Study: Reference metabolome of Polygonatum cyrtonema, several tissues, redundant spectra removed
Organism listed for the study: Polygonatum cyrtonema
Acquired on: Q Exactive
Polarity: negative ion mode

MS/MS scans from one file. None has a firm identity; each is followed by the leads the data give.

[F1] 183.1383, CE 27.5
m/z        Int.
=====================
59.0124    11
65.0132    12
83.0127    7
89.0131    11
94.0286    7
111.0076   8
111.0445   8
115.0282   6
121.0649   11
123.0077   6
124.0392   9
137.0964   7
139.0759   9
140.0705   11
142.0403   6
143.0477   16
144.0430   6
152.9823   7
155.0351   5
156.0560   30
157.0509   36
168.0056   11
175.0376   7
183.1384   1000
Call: Losses from the precursor: C2H6O to 137.0964.

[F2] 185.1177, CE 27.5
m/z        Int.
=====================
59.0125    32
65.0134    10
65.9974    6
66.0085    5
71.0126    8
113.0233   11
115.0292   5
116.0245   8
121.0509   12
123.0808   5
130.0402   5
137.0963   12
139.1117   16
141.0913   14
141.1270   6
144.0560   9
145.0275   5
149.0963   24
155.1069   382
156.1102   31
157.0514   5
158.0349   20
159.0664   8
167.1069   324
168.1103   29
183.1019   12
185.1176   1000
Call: Losses from the precursor: H2O to 167.1069, CH2O to 155.1069.

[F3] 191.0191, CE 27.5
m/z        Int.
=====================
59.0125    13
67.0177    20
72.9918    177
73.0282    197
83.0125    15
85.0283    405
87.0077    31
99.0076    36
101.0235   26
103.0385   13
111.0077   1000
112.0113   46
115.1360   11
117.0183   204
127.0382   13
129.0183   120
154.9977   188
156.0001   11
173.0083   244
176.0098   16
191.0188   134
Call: Best ion formula, uncertain: C6H7O7-. The call may need more than this one scan.
